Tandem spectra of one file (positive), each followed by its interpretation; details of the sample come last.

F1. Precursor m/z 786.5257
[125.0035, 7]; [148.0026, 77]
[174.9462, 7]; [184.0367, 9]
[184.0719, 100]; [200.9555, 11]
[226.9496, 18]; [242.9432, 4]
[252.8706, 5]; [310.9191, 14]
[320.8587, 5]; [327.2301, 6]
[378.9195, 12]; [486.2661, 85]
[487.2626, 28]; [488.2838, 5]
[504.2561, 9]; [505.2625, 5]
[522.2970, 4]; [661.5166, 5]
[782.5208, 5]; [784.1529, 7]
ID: A weak lead: PC 34:4;O2, C42H76NO10P, [M+H]+. Estimated probability 0.59. Observed at 8.4 min.

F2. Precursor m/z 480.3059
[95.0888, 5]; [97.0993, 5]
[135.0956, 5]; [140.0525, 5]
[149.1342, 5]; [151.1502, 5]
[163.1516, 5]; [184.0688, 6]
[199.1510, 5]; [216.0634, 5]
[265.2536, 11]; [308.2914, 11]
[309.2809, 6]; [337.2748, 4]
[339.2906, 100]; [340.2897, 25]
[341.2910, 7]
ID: The ion is C23H47NO7P+. Likely class: Glycerophospholipids. A better scan would help confirm this. Estimated probability 0.98. Observed at 5.9 min.

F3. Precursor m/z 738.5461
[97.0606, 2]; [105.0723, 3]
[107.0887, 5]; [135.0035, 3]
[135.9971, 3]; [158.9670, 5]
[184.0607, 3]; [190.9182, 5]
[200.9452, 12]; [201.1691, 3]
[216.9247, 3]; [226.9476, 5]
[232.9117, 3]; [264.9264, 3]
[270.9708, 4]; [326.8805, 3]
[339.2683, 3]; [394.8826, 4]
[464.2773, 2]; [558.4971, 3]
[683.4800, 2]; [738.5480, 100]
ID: The ion is C42H77NO7P+. A better scan would help confirm this. Observed at 8.5 min.

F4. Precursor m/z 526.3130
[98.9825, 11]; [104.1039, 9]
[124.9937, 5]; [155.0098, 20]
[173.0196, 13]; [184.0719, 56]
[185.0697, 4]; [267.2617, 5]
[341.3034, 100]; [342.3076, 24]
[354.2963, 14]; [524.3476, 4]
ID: Fragments: 354.2963 C21H40NO3+, 341.3034 C21H41O3+, 184.0719 C5H15NO4P+, 173.0196 C3H10O6P+, 155.0098 C3H8O5P+, 98.9825 H4O4P+. A weak lead: LPS 18:0, C24H48NO9P, [M+H]+. Estimated probability 0.56. Observed at 6.5 min.

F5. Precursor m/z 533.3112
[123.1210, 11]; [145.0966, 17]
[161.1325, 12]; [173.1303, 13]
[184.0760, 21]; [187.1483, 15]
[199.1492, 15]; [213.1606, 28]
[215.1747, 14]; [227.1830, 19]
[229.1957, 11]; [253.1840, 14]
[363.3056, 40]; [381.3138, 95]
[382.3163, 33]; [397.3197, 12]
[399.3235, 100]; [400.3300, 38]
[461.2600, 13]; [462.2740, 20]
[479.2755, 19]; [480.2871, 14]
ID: Precursor loses 3 H2O to 479.2755. The ion is C27H49O8S+. A better scan would help confirm this. Observed at 4.9 min.

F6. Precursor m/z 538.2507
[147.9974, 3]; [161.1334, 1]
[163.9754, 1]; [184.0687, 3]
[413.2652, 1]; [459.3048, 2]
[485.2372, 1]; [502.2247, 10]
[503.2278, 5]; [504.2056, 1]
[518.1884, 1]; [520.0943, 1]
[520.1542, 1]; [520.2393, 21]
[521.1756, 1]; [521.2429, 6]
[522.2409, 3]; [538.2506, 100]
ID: Precursor loses H2O to 520.2393. Observed at 4.8 min.

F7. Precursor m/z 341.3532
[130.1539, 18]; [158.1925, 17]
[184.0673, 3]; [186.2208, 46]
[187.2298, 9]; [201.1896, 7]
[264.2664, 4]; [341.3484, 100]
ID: Peaks explained: 264.2664 C18H34N+, 186.2208 C12H28N+. Ion formula probably C21H45N2O+. Observed at 7.8 min.

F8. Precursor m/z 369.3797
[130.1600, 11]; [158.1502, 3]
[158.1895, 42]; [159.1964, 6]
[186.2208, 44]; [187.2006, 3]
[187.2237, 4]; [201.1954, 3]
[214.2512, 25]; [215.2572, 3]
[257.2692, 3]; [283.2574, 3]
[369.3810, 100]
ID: Ion C23H49N2O+, likely [M+H]+ of C23H48N2O; structure open. Likely class: Organic carbonic acids and derivatives. Estimated probability 0.83. Observed at 8.3 min.
Possible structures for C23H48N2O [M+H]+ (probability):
  44% 1-decyl-3-dodecylurea, CCCCCCCCCCCCNC(=O)NCCCCCCCCCC
  24% 1-octyl-3-tetradecylurea, CCCCCCCCCCCCCCNC(=O)NCCCCCCCC
  32% none of these

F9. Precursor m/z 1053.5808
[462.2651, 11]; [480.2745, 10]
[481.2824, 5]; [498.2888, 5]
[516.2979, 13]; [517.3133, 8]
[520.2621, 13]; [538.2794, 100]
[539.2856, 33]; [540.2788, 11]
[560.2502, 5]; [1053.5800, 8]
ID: The ion is C52H90N2NaO14S2+. A better scan would help confirm this. Much of the strong signal is not assigned to this ion. Observed at 4.4 min.

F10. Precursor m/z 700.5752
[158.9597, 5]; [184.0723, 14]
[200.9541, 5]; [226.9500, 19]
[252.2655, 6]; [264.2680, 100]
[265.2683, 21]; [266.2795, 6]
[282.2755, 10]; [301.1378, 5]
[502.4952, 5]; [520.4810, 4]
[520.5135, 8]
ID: Probably HexCer 34:1;O2, C40H77NO8, as [M+H]+. A better scan would help confirm this. Estimated probability 0.71. Observed at 8.7 min.

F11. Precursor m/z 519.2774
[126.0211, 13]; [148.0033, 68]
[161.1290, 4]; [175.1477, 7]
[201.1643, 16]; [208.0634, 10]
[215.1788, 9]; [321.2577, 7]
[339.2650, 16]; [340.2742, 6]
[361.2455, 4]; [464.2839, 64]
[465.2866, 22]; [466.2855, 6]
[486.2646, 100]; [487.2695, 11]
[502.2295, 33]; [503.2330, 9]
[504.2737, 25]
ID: Ion formula probably C27H44NaO6S+. This ion alone may not settle the call. Much of the strong signal is not assigned to this ion. Observed at 4.7 min.

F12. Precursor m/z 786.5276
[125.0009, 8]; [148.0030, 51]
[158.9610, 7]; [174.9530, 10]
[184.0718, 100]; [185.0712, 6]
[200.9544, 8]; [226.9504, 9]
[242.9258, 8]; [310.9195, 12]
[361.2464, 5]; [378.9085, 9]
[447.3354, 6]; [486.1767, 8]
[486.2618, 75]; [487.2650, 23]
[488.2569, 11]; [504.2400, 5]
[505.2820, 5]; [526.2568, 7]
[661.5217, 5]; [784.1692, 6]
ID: Ion formula probably C42H77NO10P+. Estimated probability 0.80. Observed at 8.3 min.

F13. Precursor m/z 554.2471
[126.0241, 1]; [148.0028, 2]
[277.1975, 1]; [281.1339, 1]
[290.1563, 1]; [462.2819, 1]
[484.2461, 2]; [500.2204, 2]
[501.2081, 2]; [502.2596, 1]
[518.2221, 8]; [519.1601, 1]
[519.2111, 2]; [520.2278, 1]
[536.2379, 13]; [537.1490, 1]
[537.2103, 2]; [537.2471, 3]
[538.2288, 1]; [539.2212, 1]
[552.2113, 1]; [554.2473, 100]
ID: Precursor loses H2O to 536.2379, H2O + NH3 to 519.2111, 2 H2O to 518.2221. Observed at 4.3 min.

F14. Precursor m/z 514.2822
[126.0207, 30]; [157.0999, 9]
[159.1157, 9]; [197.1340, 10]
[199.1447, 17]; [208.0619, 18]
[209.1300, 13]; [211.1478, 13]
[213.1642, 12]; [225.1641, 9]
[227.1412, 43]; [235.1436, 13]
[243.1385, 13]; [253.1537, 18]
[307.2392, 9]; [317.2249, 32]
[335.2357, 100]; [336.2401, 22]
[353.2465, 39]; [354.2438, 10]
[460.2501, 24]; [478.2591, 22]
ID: Precursor loses 2 H2O to 478.2591, 3 H2O to 460.2501. Fragment formulas: 335.2357 C24H31O+, 317.2249 C24H29+, 227.1412 C16H19O+, 126.0207 C2H8NO3S+. Tentatively 7-oxo-taurodeoxycholate, CC(CCC(=O)NCCS(=O)(=O)O)C1CCC2C3C(=O)CC4CC(O)CCC4(C)C3CC(O)C12C (C26H43NO7S, [M+H]+). Likely class: Steroids and steroid derivatives. Estimated probability 0.70. Observed at 4.0 min.
Possible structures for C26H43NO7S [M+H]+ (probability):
  70% 7-oxo-taurodeoxycholate, CC(CCC(=O)NCCS(=O)(=O)O)C1CCC2C3C(=O)CC4CC(O)CCC4(C)C3CC(O)C12C
  30% none of these

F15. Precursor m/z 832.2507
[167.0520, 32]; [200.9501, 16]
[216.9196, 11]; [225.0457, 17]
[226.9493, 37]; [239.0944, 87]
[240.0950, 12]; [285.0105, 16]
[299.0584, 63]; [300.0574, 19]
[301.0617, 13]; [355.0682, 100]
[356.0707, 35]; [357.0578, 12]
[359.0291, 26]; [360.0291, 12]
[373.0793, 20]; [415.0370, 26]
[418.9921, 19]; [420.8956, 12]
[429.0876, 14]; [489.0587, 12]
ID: Likely siloxane background ion. A better scan would help confirm this. Estimated probability 0.93. Observed at 8.9 min.

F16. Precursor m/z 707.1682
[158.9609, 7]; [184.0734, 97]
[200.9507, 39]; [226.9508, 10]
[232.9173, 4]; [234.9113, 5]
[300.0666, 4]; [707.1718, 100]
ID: Likely siloxane background ion. A better scan would help confirm this. Estimated probability 0.93. Observed at 8.6 min.

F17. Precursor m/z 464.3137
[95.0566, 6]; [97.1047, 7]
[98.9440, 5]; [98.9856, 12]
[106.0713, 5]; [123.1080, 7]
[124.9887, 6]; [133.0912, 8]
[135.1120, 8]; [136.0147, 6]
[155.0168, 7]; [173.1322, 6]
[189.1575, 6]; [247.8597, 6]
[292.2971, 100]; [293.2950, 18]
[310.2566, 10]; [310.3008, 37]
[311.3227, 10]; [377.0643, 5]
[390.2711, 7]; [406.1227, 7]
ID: Fragments: 292.2971 C20H38N+, 173.1322 C13H17+, 136.0147 C3H7NO3P+. A weak lead: LPE O-18:2, C23H46NO6P, [M+H]+. Estimated probability 0.60. Observed at 6.2 min.

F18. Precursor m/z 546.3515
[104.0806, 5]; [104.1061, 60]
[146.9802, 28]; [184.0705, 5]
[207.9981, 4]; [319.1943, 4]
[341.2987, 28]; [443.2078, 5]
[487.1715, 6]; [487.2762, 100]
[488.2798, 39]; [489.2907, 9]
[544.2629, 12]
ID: Precursor loses C3H9N to 487.2762. A weak lead: LPC 18:0, C26H54NO7P, [M+Na]+. Estimated probability 0.53. Observed at 6.4 min.

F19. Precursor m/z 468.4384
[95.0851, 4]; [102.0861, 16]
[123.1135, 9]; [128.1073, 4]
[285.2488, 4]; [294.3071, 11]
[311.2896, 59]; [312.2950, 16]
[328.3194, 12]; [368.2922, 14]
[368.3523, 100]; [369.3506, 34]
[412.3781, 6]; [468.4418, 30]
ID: Tentatively CCCCCCCCCCCCCCCCCC(=O)OCCN1C(C)(C)CC(O)CC1(C)C or a related isomer (C29H57NO3, [M+H]+). Likely class: Fatty Acyls. A better scan would help confirm this. Estimated probability 0.70. Observed at 6.7 min.
Possible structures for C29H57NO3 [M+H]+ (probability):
  70% CCCCCCCCCCCCCCCCCC(=O)OCCN1C(C)(C)CC(O)CC1(C)C
  30% none of these

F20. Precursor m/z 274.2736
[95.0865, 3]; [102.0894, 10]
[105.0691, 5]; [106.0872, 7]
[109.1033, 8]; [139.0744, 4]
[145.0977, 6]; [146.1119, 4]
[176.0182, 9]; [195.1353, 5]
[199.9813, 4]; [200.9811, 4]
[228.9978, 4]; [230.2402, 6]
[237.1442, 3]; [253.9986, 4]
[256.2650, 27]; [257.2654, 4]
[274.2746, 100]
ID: Ion C16H36NO2+, likely [M+H]+ of C16H35NO2; structure open. Observed at 4.8 min.

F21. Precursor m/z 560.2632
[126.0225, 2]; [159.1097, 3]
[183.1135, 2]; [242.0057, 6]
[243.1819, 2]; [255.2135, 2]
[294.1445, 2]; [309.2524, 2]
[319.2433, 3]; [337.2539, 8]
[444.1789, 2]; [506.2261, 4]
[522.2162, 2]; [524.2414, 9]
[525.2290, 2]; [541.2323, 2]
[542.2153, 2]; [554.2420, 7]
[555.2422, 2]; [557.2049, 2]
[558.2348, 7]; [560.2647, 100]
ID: Precursor loses H2O + NH3 to 525.2290, 2 H2O to 524.2414. Observed at 4.4 min.

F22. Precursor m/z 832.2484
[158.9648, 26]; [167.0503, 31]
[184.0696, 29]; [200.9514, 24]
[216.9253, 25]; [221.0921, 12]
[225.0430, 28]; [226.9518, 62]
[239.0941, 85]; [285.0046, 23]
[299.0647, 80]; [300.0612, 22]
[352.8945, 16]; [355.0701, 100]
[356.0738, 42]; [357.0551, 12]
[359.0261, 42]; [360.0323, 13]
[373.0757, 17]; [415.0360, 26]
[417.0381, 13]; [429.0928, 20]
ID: Likely siloxane background ion. A better scan would help confirm this. Estimated probability 0.93. Observed at 8.8 min.

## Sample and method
Source given for the study: animalia
MS platform: maXis
Preparation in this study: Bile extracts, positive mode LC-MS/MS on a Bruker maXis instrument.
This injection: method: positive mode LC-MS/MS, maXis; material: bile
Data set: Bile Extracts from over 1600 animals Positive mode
